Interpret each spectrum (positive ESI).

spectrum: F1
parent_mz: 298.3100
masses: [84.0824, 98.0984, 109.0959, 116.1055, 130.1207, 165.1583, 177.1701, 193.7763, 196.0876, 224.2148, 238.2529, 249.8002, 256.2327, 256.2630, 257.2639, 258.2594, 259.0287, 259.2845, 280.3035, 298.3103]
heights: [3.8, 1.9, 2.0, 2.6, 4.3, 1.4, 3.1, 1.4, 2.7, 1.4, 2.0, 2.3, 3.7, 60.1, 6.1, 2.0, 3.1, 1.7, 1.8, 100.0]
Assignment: [M+H]+ of C19H39NO; a weak lead is N-ethylheptadecanamide, CCCCCCCCCCCCCCCCC(=O)NCC or something close to it. This scan alone may not settle the call. Observed at 7.9 min.
Annotated peaks: 256.2630: C16H34NO+ (loss of C3H6); 298.3103: C19H40NO+ precursor

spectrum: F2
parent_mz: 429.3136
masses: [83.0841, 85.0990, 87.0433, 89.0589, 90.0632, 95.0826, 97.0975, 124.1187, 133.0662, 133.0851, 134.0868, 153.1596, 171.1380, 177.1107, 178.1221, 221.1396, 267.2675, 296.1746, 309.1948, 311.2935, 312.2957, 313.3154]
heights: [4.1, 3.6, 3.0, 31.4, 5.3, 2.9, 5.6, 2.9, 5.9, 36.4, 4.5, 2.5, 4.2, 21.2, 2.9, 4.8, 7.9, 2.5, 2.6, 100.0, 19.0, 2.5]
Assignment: Ion formula probably C26H41N2O3+. This scan alone may not settle the call. Observed at 8.0 min.

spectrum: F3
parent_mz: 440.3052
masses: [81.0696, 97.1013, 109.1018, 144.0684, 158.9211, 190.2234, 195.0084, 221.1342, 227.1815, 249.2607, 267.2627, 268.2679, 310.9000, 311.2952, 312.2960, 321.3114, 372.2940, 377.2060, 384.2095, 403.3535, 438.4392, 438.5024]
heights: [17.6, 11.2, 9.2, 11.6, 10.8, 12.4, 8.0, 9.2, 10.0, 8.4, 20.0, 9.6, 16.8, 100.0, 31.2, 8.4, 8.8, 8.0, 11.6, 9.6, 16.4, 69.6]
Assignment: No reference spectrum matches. No formula scored well. Small ions: 109.1018 C8H13+, 97.1013 C7H13+, 81.0696 C6H9+. Observed at 8.0 min.

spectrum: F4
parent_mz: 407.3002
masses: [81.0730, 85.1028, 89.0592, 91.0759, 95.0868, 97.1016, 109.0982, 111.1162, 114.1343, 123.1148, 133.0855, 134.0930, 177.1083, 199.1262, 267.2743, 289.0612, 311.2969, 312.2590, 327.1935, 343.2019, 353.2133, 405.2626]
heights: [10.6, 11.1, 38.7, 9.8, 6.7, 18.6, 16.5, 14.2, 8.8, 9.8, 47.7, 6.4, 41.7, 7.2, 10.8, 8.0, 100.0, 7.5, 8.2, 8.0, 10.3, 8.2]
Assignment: Likely formula C21H42O7 ([M+H]+, ion C21H43O7+). Observed at 8.0 min.

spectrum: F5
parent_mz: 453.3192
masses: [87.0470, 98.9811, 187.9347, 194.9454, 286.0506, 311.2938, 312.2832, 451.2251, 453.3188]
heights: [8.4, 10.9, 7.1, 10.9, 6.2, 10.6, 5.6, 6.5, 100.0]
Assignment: Ion formula probably C26H45O6+. This scan alone may not settle the call. Observed at 8.0 min.

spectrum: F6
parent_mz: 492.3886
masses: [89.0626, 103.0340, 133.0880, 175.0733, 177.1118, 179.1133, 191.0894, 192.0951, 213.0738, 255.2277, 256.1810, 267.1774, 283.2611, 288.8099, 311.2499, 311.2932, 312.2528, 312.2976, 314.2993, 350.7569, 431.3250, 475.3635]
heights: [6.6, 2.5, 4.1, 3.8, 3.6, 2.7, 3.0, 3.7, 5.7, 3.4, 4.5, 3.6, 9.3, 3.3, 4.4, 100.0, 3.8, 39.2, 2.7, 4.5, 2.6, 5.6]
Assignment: Ion formula probably C26H54NO7+. Another ion of the same compound would help confirm this. Observed at 8.0 min.
Annotated peaks: 283.2611: C18H35O2+; 311.2932: C20H39O2+; 475.3635: C26H51O7+ (loss of NH3)

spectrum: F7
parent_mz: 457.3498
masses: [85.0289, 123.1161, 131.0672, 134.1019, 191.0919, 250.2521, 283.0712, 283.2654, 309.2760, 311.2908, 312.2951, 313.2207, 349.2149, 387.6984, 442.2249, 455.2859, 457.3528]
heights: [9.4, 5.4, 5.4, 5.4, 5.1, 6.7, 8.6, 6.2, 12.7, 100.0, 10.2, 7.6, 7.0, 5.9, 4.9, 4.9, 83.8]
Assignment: Ion formula probably C26H49O6+. This scan alone may not settle the call. Much of the strong signal is not assigned to this ion. Observed at 8.1 min.

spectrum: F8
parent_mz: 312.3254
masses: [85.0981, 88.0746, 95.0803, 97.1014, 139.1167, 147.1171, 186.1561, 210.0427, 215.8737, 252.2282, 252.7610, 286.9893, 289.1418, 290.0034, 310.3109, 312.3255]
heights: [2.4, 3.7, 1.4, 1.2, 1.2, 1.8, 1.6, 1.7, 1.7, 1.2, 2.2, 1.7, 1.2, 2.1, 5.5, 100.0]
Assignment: Ion formula probably C20H42NO+. Observed at 8.1 min.

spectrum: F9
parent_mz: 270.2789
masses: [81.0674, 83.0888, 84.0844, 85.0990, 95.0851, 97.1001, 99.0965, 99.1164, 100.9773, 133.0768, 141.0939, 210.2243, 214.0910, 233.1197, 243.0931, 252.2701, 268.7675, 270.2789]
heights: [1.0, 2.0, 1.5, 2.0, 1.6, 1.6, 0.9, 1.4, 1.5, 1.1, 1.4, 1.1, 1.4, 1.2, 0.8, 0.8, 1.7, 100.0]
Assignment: The ion is C17H36NO+. Observed at 8.1 min.

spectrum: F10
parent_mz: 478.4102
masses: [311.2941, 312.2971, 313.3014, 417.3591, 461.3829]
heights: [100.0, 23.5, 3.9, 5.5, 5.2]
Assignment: The ion is C26H56NO6+. Much of the strong signal is not assigned to this ion. Observed at 8.2 min.

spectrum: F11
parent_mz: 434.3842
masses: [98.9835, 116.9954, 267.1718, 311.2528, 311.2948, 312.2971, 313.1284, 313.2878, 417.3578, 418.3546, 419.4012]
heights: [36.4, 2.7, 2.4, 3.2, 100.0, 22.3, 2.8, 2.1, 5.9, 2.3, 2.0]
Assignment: The ion is C24H52NO5+. Much of the strong signal is not assigned to this ion. Observed at 8.2 min.

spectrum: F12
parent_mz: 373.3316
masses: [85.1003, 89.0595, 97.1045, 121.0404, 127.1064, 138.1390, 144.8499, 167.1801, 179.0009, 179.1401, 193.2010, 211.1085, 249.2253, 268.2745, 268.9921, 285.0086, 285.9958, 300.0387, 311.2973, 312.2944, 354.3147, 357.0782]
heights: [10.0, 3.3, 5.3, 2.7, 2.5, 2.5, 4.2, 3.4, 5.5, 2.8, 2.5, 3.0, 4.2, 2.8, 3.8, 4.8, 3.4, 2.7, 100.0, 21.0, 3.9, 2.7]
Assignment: Ion formula probably C22H45O4+. This scan alone may not settle the call. Observed at 8.2 min.

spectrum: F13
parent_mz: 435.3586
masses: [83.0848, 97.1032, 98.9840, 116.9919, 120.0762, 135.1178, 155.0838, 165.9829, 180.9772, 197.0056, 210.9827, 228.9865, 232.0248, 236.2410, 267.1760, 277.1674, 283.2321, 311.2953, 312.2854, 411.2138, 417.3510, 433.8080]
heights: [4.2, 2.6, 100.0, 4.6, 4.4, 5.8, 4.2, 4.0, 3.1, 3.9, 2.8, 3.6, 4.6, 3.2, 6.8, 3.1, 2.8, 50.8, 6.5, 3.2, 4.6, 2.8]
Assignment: [M+H]+ of C24H51O4P; a weak lead is didodecyl hydrogen phosphate, CCCCCCCCCCCCOP(=O)(O)OCCCCCCCCCCCC or something close to it. Observed at 8.2 min.
Possible structures for C24H51O4P [M+H]+ (probability): didodecyl hydrogen phosphate, CCCCCCCCCCCCOP(=O)(O)OCCCCCCCCCCCC, p=61%; Tris(2-ethylhexyl)phosphate, CCCCC(CC)COP(=O)(OCC(CC)CCCC)OCC(CC)CCCC, p=5%; other, p=34%
Annotated peaks: 83.0848: C6H11+; 98.9840: H4O4P+; 155.0838: C5H16O3P+; 417.3510: C24H50O3P+ (loss of H2O)

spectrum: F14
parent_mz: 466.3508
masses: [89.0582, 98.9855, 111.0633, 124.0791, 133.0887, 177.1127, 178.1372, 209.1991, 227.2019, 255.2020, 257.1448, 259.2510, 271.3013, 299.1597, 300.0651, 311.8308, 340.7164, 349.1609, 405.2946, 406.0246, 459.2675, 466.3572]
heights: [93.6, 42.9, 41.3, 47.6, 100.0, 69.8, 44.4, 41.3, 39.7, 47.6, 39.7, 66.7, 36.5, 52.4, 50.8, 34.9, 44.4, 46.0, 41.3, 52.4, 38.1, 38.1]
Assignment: Ion formula probably C27H48NO5+. This scan alone may not settle the call. Observed at 8.2 min.

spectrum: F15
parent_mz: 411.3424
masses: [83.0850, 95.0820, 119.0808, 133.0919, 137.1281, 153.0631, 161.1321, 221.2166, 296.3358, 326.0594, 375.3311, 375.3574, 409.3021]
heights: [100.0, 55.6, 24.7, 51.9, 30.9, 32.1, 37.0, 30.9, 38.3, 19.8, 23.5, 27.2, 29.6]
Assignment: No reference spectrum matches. No formula scored well. Small ions: 161.1321 C12H17+, 119.0808 C4H11N2O2+, 83.0850 C6H11+. Observed at 8.3 min.

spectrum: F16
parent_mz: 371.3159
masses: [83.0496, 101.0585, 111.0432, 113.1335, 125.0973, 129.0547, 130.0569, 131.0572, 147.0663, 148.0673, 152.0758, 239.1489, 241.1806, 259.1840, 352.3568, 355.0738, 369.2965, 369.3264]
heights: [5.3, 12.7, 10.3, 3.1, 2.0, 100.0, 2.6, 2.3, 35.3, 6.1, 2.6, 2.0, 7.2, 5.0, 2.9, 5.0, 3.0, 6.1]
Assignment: The ion is C22H43O4+. This scan alone may not settle the call. Observed at 8.3 min.
Annotated peaks: 83.0496: C5H7O+; 101.0585: C5H9O2+; 111.0432: C6H7O2+; 129.0547: C6H9O3+; 241.1806: C14H25O3+

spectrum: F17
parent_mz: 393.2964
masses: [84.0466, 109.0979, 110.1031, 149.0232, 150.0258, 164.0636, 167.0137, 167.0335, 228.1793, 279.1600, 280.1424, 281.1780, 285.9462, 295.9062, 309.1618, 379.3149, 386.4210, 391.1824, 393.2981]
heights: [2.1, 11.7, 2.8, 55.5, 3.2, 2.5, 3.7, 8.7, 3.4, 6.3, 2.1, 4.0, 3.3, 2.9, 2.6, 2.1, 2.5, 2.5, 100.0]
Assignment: Ion formula probably C22H42NaO4+. This scan alone may not settle the call. Observed at 8.3 min.

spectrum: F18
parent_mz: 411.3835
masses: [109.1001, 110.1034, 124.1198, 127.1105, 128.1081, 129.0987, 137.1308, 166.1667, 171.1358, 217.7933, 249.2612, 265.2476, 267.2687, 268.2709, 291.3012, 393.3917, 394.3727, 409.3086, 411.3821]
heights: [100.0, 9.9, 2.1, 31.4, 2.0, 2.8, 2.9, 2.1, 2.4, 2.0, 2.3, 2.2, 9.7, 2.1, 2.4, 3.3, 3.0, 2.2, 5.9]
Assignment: Likely formula C26H50O3 ([M+H]+, ion C26H51O3+). This scan alone may not settle the call. Observed at 8.4 min.
Possible structures for C26H50O3 [M+H]+ (probability): 4-(oxolan-2-yl)butan-2-yl octadecanoate, CCCCCCCCCCCCCCCCCC(=O)OC(C)CCC1CCCO1, p=13%; octyl (Z,12R)-12-hydroxyoctadec-9-enoate, CCCCCCCCOC(=O)CCCCCCCC=CCC(O)CCCCCC, p=3%; other, p=84%
Annotated peaks: 109.1001: C8H13+; 127.1105: C8H15O+; 267.2687: C18H35O+; 411.3821: C26H51O3+ precursor

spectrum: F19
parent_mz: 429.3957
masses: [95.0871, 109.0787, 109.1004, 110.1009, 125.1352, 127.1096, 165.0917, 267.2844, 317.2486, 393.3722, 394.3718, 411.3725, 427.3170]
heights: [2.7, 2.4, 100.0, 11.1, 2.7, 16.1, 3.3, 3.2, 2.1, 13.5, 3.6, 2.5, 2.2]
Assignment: The ion is C26H53O4+. This scan alone may not settle the call. Observed at 8.4 min.
Annotated peaks: 109.1004: C8H13+; 393.3722: C26H49O2+ (loss of 2 H2O)

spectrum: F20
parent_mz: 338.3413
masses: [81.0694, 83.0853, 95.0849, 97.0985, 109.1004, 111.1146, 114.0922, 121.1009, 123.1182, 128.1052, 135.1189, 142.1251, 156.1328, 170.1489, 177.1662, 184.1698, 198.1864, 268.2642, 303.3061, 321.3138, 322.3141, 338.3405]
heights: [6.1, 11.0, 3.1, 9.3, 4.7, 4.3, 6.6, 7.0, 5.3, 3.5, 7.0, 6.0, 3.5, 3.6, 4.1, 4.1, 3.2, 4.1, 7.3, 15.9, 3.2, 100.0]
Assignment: Likely formula C22H43NO ([M+H]+, ion C22H44NO+). Observed at 8.4 min.

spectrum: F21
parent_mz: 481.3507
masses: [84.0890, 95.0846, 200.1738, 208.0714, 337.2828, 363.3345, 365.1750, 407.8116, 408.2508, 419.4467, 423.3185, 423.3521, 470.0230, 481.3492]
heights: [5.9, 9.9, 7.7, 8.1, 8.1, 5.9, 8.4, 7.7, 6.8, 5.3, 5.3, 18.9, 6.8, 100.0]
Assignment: The ion is C26H50NaO6+. Another ion of the same compound would help confirm this. Observed at 8.4 min.

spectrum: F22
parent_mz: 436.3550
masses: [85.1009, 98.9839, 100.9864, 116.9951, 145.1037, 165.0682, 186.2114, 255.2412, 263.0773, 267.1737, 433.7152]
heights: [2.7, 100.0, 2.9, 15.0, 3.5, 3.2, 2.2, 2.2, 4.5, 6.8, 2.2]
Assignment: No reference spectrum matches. Tentative formulas, best first: C23H51NO4P+ (48% of fragment height). Observed at 8.4 min.

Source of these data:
Source: Homo sapiens
Mass spectrometer: maXis impact HD
Study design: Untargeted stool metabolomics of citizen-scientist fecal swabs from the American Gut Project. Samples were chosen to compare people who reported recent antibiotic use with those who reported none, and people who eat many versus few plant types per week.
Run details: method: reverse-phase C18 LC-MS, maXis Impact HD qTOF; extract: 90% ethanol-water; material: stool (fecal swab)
Project: American Gut Phase 1 - Metabolomics
MassIVE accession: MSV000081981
